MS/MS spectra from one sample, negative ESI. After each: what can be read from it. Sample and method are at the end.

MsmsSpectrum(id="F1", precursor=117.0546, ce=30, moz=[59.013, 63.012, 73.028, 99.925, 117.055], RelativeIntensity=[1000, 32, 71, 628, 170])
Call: Tentatively 3-hydroxyisovaleric acid, CC(C)(O)CC(=O)O (C5H10O3, [M-H]-). Confidence 0.67. The spectrum may be mixed. It comes off at 90 s.
Ranked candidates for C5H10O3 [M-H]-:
- 3-hydroxyisovaleric acid, CC(C)(O)CC(=O)O: 0.67
- 3-hydroxypentanoic acid, CCC(O)CC(=O)O: 0.05
- other: 0.28

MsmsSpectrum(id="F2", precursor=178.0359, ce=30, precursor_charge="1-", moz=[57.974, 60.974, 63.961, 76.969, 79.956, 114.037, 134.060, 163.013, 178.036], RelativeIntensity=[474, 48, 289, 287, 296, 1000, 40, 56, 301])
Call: Reads as inorganic or metal-containing ion. Confidence 0.80. It comes off at 91 s.

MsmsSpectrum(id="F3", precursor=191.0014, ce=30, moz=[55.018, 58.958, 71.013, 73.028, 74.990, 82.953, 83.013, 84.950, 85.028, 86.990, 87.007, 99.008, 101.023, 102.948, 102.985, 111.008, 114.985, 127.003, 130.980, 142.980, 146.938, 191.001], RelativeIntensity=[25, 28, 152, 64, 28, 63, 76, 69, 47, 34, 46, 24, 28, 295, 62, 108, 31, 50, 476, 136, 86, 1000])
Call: Tentative composition C6H5O7-. What was isolated is the M+2 isotope of that ion. It comes off at 93 s.

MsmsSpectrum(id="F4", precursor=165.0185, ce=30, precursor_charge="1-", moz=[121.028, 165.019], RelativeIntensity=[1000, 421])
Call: Likely formula C8H6O4 ([M-H]-, ion C8H5O4-). This scan alone may not settle the call. Confidence 0.90. It comes off at 93 s.

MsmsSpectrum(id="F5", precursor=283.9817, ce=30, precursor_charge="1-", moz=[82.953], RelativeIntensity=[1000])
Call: Reads as inorganic or metal-containing ion. This scan alone may not settle the call. Confidence 0.78. It comes off at 93 s.

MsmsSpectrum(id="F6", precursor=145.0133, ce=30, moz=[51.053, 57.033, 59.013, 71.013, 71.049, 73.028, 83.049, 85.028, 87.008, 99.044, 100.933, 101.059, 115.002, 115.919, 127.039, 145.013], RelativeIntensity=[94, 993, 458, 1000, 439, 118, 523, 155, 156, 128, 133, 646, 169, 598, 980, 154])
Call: Tentative composition C5H5O5-. The spectrum may be mixed. It comes off at 94 s.

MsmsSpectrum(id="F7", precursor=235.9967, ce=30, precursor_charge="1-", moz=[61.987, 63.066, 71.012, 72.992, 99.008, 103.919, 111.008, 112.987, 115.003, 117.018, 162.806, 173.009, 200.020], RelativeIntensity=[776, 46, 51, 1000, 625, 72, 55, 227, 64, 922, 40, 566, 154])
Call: Tentative composition C7H7ClNO6-. Confidence 0.66. It comes off at 95 s.

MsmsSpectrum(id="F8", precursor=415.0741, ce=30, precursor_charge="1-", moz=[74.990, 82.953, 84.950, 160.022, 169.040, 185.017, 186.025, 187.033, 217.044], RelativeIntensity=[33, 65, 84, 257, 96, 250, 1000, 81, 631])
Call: Candidate ion formulas, none certain: C15H19N4O6S2- 0.12. It comes off at 96 s.

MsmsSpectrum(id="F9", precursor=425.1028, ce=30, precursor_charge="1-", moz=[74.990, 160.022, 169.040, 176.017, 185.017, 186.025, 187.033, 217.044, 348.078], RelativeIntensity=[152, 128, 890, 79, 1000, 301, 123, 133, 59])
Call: Candidate ion formulas, none certain: C18H21N2O8S- 0.51. Top candidate: [M-H]- of C18H22N2O8S. It comes off at 98 s.

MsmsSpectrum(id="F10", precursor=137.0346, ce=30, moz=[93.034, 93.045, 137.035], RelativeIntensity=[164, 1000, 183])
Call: Likely formula C6H6N2O2 ([M-H]-, ion C6H5N2O2-). This scan alone may not settle the call. Confidence 0.84. The spectrum may be mixed. It comes off at 99 s.
Ranked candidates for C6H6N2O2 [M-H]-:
- 6-aminonicotinic acid, Nc1ccc(C(=O)O)cn1: 0.06
- 1H-1,4-diazepine-2-carboxylic acid, O=C(O)C1=CN=CC=CN1: 0.03
- Urocanic acid, O=C(O)C=Cc1cnc[nH]1: 0.03
- 2-aminonicotinic acid, Nc1ncccc1C(=O)O: 0.03
- other: 0.85

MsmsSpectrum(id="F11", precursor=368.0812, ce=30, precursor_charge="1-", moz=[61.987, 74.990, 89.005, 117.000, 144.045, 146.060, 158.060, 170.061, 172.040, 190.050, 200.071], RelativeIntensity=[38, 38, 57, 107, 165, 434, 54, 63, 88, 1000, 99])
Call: Candidate ion formulas, none certain: C16H18NO7S- 0.84. Top candidate: [M-H]- of C16H19NO7S. It comes off at 101 s.

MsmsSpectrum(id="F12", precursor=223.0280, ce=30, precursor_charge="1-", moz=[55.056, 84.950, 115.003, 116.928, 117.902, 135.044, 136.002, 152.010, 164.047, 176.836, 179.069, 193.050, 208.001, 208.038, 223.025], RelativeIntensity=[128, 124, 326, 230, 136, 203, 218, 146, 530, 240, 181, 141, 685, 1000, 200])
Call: Tentative composition C7H11O6S-. The call may need more than this one scan. Some main peaks are unassigned, so the spectrum may be mixed. It comes off at 103 s.

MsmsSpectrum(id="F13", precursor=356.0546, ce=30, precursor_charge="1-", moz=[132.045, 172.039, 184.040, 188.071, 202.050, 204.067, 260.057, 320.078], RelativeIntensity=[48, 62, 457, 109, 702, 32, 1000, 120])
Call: Tentative composition C15H15ClNO7-. Another ion of the same compound would help confirm this. Confidence 0.73. It comes off at 104 s.

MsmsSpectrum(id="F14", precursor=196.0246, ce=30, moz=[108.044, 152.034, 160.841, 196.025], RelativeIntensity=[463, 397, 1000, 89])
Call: Likely formula C8H7NO5 ([M-H]-, ion C8H6NO5-). The spectrum may be mixed. It comes off at 107 s.

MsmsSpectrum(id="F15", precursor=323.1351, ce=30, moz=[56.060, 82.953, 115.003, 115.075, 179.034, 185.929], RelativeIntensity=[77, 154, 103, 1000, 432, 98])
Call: Tentative composition C13H23O9-. Confidence 0.58. It comes off at 108 s.

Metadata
Organism or sample type: Arabidopsis thaliana
Acquired on: Thermo Q Exactive HF hybrid Orbitrap
Sample: method: HILIC amide, negative mode; material: plant tissue
Data set: Arabidopsis Nit1 knockout metabolomics
Repository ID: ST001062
